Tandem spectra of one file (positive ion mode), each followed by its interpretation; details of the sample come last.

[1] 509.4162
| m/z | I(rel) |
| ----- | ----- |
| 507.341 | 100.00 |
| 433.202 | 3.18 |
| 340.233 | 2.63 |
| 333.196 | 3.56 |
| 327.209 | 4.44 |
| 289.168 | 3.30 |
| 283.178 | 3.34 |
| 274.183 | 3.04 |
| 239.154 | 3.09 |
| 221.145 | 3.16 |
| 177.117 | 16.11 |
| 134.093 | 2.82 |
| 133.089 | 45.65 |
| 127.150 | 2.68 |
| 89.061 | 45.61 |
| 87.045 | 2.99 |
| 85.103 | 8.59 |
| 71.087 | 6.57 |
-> Small ions: 89.061 C4H9O2+, 85.103 C6H13+, 71.087 C5H11+. Often a marker: 89.061 (polyethylene glycol unit); isomers are possible. Observed at 7.3 min.

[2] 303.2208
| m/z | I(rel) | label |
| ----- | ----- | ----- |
| 249.044 | 1.04 |  |
| 201.150 | 1.37 |  |
| 167.061 | 1.12 |  |
| 155.071 | 1.84 |  |
| 149.053 | 1.01 |  |
| 146.093 | 1.20 |  |
| 145.087 | 20.65 | C7H13O3+ |
| 128.986 | 1.18 |  |
| 117.019 | 2.66 |  |
| 107.035 | 1.25 |  |
| 99.008 | 2.42 |  |
| 90.027 | 1.24 |  |
| 89.024 | 100.00 | C3H5O3+ |
| 71.014 | 27.22 | C3H3O2+ |
-> Likely formula C16H30O5 ([M+H]+, ion C16H31O5+). A better scan would help confirm this. Observed at 7.4 min.
Ranked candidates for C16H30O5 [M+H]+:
  dibutyl 2-butoxybutanedioate, CCCCOC(=O)CC(OCCCC)C(=O)OCCCC, p=42%
  bis(2-methylpropyl) 2-(2-methylpropoxy)butanedioate, CC(C)COC(=O)CC(OCC(C)C)C(=O)OCC(C)C, p=7%
  other, p=51%

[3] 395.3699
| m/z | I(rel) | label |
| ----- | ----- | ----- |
| 395.371 | 59.57 | C29H47+ precursor |
| 213.167 | 25.17 |  |
| 199.151 | 17.00 |  |
| 173.133 | 30.18 | C13H17+ |
| 159.118 | 93.16 | C12H15+ |
| 157.102 | 25.12 | C12H13+ |
| 147.118 | 48.73 | C11H15+ |
| 145.103 | 100.00 | C11H13+ |
| 133.101 | 33.96 | C10H13+ |
| 131.085 | 24.46 | C10H11+ |
| 119.086 | 20.62 | C9H11+ |
| 117.070 | 17.37 | C9H9+ |
| 107.087 | 25.24 | C8H11+ |
| 105.070 | 27.47 | C8H9+ |
| 98.987 | 24.40 |  |
| 95.086 | 23.80 | C7H11+ |
| 89.060 | 16.65 |  |
| 81.070 | 21.34 | C6H9+ |
-> Likely formula C29H50O2 ([M+H-2H2O]+, ion C29H47+). Observed at 7.8 min.

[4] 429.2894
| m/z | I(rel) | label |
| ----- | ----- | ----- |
| 427.341 | 62.74 |  |
| 427.308 | 24.62 |  |
| 226.082 | 23.03 |  |
| 225.078 | 100.00 | C11H13O5+ |
| 207.066 | 21.56 | C11H11O4+ |
| 197.083 | 64.79 | C10H13O4+ |
| 180.078 | 10.04 |  |
| 179.072 | 76.56 | C10H11O3+ |
| 161.062 | 7.89 | C10H9O2+ |
| 152.080 | 6.88 |  |
| 151.077 | 71.24 | C9H11O2+ |
| 149.060 | 7.46 | C9H9O2+ |
| 133.067 | 9.89 |  |
| 127.041 | 8.70 | C6H7O3+ |
| 125.097 | 29.98 | C8H13O+ |
| 125.061 | 12.48 | C7H9O2+ |
| 123.081 | 6.74 | C8H11O+ |
| 107.087 | 8.03 | C8H11+ |
-> Ion formula probably C23H41O7+. A better scan would help confirm this. Observed at 7.9 min.

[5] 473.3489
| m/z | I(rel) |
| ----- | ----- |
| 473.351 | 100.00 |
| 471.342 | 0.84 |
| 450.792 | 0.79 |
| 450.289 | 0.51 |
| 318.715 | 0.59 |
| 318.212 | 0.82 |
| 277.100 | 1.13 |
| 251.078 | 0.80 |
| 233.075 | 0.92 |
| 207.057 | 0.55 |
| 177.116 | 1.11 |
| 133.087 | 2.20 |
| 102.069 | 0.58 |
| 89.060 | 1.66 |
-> Ion formula probably C24H50NaO7+. A better scan would help confirm this. Observed at 7.4 min.

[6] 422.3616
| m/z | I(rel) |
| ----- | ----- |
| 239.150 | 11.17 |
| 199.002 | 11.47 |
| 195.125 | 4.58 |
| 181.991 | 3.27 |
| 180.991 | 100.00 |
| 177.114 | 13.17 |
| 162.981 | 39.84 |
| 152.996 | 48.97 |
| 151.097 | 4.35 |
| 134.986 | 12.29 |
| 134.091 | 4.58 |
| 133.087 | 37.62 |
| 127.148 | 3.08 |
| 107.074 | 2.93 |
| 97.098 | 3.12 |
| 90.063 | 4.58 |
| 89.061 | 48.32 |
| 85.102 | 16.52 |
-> Small ions: 89.061 C4H9O2+, 85.102 C6H13+. Often a marker: 89.061 (polyethylene glycol unit); isomers are possible. Observed at 7.6 min.

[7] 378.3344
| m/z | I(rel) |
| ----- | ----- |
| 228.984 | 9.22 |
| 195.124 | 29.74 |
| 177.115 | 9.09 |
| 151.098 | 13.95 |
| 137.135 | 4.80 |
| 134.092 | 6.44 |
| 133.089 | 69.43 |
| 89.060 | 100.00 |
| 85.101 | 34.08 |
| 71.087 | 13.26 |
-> Small ions: 89.060 C4H9O2+, 85.101 C6H13+, 71.087 C5H11+. Often a marker: 89.060 (polyethylene glycol unit); isomers are possible. Observed at 7.5 min.

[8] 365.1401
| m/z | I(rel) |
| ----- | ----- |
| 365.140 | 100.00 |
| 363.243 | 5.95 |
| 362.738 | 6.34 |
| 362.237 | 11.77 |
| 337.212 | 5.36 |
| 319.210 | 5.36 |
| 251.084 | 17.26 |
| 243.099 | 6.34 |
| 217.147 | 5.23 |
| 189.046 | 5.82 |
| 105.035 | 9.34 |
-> Ion formula probably C20H22NaO5+. A better scan would help confirm this. Observed at 7.6 min.

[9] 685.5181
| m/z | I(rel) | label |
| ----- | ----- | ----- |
| 683.427 | 17.88 |  |
| 682.909 | 8.29 |  |
| 682.406 | 15.20 |  |
| 355.285 | 11.46 | C21H39O4+ |
| 221.141 | 8.27 | C10H21O5+ |
| 183.211 | 6.40 | C13H27+ |
| 177.115 | 42.75 |  |
| 175.100 | 6.50 |  |
| 134.090 | 5.76 |  |
| 133.088 | 100.00 | C6H13O3+ |
| 131.072 | 6.62 | C6H11O3+ |
| 127.150 | 6.29 | C9H19+ |
| 117.092 | 7.87 | C6H13O2+ |
| 99.116 | 5.93 | C7H15+ |
| 89.061 | 51.95 | C4H9O2+ |
| 87.045 | 8.89 | C4H7O2+ |
| 85.102 | 7.30 | C6H13+ |
| 71.086 | 6.45 | C5H11+ |
-> Likely formula C35H72O12 ([M+H]+, ion C35H73O12+). Observed at 7.3 min.
Ranked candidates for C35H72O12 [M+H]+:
  CCCCCCCCCCCCCOCCOCCOCCOCCOCCOCCOCCOCCOCCOCCOCCO, p=42%
  CC(C)CCCCCCCCCCOCCOCCOCCOCCOCCOCCOCCOCCOCCOCCOCCO, p=5%
  other, p=53%

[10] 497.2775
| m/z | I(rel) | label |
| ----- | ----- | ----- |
| 497.277 | 100.00 | C24H42NaO9+ precursor |
| 495.561 | 1.69 |  |
| 495.343 | 2.04 |  |
| 495.296 | 1.81 |  |
| 494.576 | 4.57 |  |
| 479.402 | 2.42 |  |
| 443.342 | 1.55 |  |
| 442.215 | 4.03 |  |
| 441.213 | 11.96 | C20H34NaO9+ |
| 395.205 | 4.56 |  |
| 367.212 | 2.30 |  |
| 367.138 | 1.53 | C16H24NaO8+ |
| 283.182 | 2.91 |  |
| 261.108 | 2.18 | C13H18NaO4+ |
| 133.086 | 4.89 | C6H13O3+ |
| 89.061 | 4.44 | C4H9O2+ |
-> Ion formula probably C24H42NaO9+. A better scan would help confirm this. Observed at 7.7 min.

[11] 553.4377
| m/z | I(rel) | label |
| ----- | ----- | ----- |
| 551.359 | 30.74 |  |
| 550.344 | 4.37 |  |
| 384.250 | 4.30 |  |
| 371.232 | 4.89 | C16H35O9+ |
| 327.204 | 6.35 | C14H31O8+ |
| 283.182 | 5.31 |  |
| 178.118 | 4.01 |  |
| 177.114 | 34.59 | C8H17O4+ |
| 134.092 | 5.74 |  |
| 133.088 | 100.00 | C6H13O3+ |
| 117.091 | 4.93 | C6H13O2+ |
| 113.133 | 7.91 | C8H17+ |
| 111.117 | 5.31 | C8H15+ |
| 99.117 | 4.42 | C7H15+ |
| 89.061 | 66.41 | C4H9O2+ |
| 87.047 | 4.70 |  |
| 85.102 | 17.90 | C6H13+ |
| 71.086 | 6.52 | C5H11+ |
-> Likely formula C29H60O9 ([M+H]+, ion C29H61O9+). A better scan would help confirm this. Observed at 7.3 min.
Ranked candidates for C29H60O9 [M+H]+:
  CCCCCCCCCCCCCOCCOCCOCCOCCOCCOCCOCCOCCO, p=17%
  other, p=83%

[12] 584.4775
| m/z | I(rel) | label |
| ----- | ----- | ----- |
| 584.477 | 11.65 | C30H66NO9+ precursor |
| 568.456 | 14.45 |  |
| 567.450 | 21.98 | C30H63O9+ |
| 483.370 | 11.47 |  |
| 371.231 | 25.66 | C16H35O9+ |
| 337.108 | 9.99 |  |
| 285.283 | 10.33 |  |
| 283.177 | 12.87 | C12H27O7+ |
| 270.315 | 25.83 | C18H40N+ |
| 267.158 | 10.51 | C15H23O4+ |
| 221.141 | 16.03 | C10H21O5+ |
| 197.227 | 11.04 | C14H29+ |
| 177.114 | 57.71 | C8H17O4+ |
| 134.089 | 9.45 |  |
| 133.087 | 100.00 | C6H13O3+ |
| 113.132 | 10.25 | C8H17+ |
| 89.060 | 67.09 | C4H9O2+ |
| 85.104 | 18.21 |  |
-> Ion formula probably C30H66NO9+. A better scan would help confirm this. Observed at 7.8 min.

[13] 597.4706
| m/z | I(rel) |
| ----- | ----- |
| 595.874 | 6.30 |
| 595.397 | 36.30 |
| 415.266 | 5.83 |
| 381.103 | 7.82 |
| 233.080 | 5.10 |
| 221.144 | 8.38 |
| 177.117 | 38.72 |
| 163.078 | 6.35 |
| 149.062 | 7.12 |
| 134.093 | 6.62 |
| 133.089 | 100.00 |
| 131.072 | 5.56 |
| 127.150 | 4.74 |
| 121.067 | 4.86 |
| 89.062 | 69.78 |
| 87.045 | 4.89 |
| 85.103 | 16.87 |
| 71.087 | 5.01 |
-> Small ions: 89.062 C4H9O2+, 85.103 C6H13+, 71.087 C5H11+. Often a marker: 89.062 (polyethylene glycol unit); isomers are possible. Observed at 7.3 min.

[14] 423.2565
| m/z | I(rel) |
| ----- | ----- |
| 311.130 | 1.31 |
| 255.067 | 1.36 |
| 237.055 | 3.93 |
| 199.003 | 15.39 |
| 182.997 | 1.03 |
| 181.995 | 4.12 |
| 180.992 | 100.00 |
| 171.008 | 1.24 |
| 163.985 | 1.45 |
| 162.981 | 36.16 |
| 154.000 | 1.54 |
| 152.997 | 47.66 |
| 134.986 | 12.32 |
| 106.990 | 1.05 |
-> Ion formula probably C20H40O7P+. A better scan would help confirm this. Some main peaks are unassigned, so the spectrum may be mixed. Observed at 7.5 min.

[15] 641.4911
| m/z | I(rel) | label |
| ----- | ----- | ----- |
| 639.422 | 2.66 |  |
| 355.222 | 2.96 |  |
| 341.177 | 3.10 |  |
| 338.113 | 13.88 |  |
| 337.108 | 70.12 |  |
| 327.204 | 2.80 |  |
| 326.206 | 15.17 |  |
| 325.203 | 100.00 | C18H29O5+ |
| 271.266 | 3.02 |  |
| 221.141 | 2.82 |  |
| 183.212 | 5.48 | C13H27+ |
| 177.114 | 15.23 | C8H17O4+ |
| 134.090 | 2.58 |  |
| 133.087 | 40.58 | C6H13O3+ |
| 127.149 | 3.09 |  |
| 89.060 | 26.81 | C4H9O2+ |
| 85.102 | 5.67 | C6H13+ |
| 71.087 | 2.42 |  |
-> Ion formula probably C33H69O11+. A better scan would help confirm this. Observed at 7.4 min.

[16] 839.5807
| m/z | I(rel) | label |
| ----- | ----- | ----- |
| 839.581 | 100.00 | C41H84NaO15+ precursor |
| 837.567 | 0.70 |  |
| 835.625 | 0.52 |  |
| 502.266 | 0.56 |  |
| 501.266 | 1.86 |  |
| 177.114 | 0.69 | C8H17O4+ |
| 133.088 | 1.17 | C6H13O3+ |
| 89.061 | 0.74 | C4H9O2+ |
-> Ion formula probably C41H84NaO15+. A better scan would help confirm this. Observed at 7.4 min.
Ranked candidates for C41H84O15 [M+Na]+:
  CCCCCCCCCCCCCOCCOCCOCCOCCOCCOCCOCCOCCOCCOCCOCCOCCOCCOCCO, p=29%
  CC(C)CCCCCCCCCCOCCOCCOCCOCCOCCOCCOCCOCCOCCOCCOCCOCCOCCOCCO, p=3%
  other, p=68%

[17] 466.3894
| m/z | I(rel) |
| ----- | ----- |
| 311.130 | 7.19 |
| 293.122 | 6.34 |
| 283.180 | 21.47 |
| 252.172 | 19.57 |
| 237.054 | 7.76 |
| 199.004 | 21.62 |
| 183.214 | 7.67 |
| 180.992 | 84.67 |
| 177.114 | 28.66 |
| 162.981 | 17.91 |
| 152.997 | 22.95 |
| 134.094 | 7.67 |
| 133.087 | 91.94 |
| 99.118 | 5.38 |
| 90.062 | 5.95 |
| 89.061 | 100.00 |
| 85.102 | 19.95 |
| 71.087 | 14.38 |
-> Small ions: 99.118 C7H15+, 89.061 C4H9O2+, 85.102 C6H13+, 71.087 C5H11+. Often a marker: 89.061 (polyethylene glycol unit); isomers are possible. Observed at 7.5 min.

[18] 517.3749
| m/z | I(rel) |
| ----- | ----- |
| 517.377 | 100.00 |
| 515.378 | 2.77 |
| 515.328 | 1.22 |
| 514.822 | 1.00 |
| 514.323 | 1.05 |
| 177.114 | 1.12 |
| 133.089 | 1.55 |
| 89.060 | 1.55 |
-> The ion is C26H54NaO8+. This ion alone may not settle the call. Observed at 7.3 min.

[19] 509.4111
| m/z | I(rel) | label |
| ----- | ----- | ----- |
| 507.337 | 66.26 |  |
| 340.221 | 5.74 |  |
| 333.192 | 10.78 |  |
| 327.205 | 7.87 | C14H31O8+ |
| 296.190 | 6.16 |  |
| 283.178 | 11.57 | C12H27O7+ |
| 239.151 | 5.87 | C10H23O6+ |
| 221.142 | 8.28 |  |
| 178.117 | 6.08 |  |
| 177.114 | 41.94 |  |
| 134.089 | 8.20 |  |
| 133.088 | 100.00 |  |
| 127.149 | 5.91 | C9H19+ |
| 111.117 | 8.33 | C8H15+ |
| 89.061 | 83.69 |  |
| 87.046 | 8.49 |  |
| 85.103 | 24.18 | C6H13+ |
| 71.087 | 11.61 | C5H11+ |
-> Ion formula probably C27H57O8+. Observed at 7.3 min.
Ranked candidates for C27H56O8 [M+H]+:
  CCCCCCCCCCCCCOCCOCCOCCOCCOCCOCCOCCO, p=21%
  CC(C)CCCCCCCCCCOCCOCCOCCOCCOCCOCCOCCO, p=4%
  other, p=75%

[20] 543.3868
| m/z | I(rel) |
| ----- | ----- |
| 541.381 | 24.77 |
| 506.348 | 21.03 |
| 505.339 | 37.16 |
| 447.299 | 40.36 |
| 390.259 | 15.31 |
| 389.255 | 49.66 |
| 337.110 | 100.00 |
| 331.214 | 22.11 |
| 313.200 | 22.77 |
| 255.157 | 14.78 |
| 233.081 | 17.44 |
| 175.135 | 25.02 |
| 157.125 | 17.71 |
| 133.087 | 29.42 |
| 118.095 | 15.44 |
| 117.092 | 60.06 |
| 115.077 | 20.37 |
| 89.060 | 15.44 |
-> Small ions: 89.060 C4H9O2+. Often a marker: 89.060 (polyethylene glycol unit); isomers are possible. Observed at 7.9 min.

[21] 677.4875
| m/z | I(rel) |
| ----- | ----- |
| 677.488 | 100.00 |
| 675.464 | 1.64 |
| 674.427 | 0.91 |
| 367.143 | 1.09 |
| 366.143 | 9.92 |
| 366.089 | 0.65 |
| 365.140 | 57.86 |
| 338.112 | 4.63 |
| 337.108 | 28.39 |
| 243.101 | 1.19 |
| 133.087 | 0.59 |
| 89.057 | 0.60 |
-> Ion formula probably C34H70NaO11+. This ion alone may not settle the call. Observed at 7.8 min.

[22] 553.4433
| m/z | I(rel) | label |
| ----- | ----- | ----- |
| 551.843 | 5.57 |  |
| 551.366 | 68.65 |  |
| 509.422 | 7.73 | C26H57N2O7+ |
| 371.236 | 6.92 | C15H35N2O8+ |
| 283.183 | 8.92 |  |
| 221.143 | 9.21 |  |
| 177.117 | 41.94 |  |
| 163.081 | 5.28 |  |
| 144.080 | 5.51 | C10H10N+ |
| 133.089 | 100.00 |  |
| 131.073 | 5.31 |  |
| 127.151 | 5.70 |  |
| 113.135 | 8.78 |  |
| 99.118 | 8.88 | C7H15+ |
| 90.066 | 5.28 |  |
| 89.062 | 71.78 |  |
| 85.102 | 20.95 | C6H13+ |
| 71.085 | 5.80 | C5H11+ |
-> Ion formula probably C28H61N2O8+. This ion alone may not settle the call. Observed at 7.3 min.

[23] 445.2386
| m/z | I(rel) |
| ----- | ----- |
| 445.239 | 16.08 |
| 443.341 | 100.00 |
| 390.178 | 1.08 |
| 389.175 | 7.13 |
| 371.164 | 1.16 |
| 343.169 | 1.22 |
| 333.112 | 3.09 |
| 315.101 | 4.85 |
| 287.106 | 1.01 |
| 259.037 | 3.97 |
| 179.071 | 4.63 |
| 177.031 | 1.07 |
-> Ion formula probably C20H39NaO7P+. Some main peaks are unassigned, so the spectrum may be mixed. Observed at 7.5 min.

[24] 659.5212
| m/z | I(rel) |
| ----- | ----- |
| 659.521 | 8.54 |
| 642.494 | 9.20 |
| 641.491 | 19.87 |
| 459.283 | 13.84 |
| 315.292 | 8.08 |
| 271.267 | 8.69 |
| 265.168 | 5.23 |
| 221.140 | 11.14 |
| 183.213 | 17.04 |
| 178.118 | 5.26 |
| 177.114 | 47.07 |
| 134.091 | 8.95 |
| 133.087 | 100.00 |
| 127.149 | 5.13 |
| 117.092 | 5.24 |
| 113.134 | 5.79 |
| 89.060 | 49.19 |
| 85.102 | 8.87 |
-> Small ions: 127.149 C9H19+, 113.134 C8H17+, 89.060 C4H9O2+, 85.102 C6H13+. Often a marker: 89.060 (polyethylene glycol unit); isomers are possible. Candidate ion formulas, none certain: C36H71N2O8+ 0.35. Observed at 7.6 min.

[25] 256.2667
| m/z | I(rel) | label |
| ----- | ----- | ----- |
| 256.266 | 100.00 | C16H34NO+ precursor |
| 130.123 | 3.05 | C7H16NO+ |
| 116.105 | 4.41 |  |
| 102.092 | 10.57 | C5H12NO+ |
| 88.076 | 12.72 | C4H10NO+ |
| 71.088 | 2.66 |  |
-> Tentatively Palmitamide, CCCCCCCCCCCCCCCC(N)=O or a related isomer (C16H33NO, [M+H]+). Observed at 7.8 min.
Ranked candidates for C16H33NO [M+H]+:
  Palmitamide, CCCCCCCCCCCCCCCC(N)=O, p=49%
  N-methylpentadecanamide, CCCCCCCCCCCCCCC(=O)NC, p=5%
  other, p=46%

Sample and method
Sample origin: Homo sapiens
Acquired on: maXis
Study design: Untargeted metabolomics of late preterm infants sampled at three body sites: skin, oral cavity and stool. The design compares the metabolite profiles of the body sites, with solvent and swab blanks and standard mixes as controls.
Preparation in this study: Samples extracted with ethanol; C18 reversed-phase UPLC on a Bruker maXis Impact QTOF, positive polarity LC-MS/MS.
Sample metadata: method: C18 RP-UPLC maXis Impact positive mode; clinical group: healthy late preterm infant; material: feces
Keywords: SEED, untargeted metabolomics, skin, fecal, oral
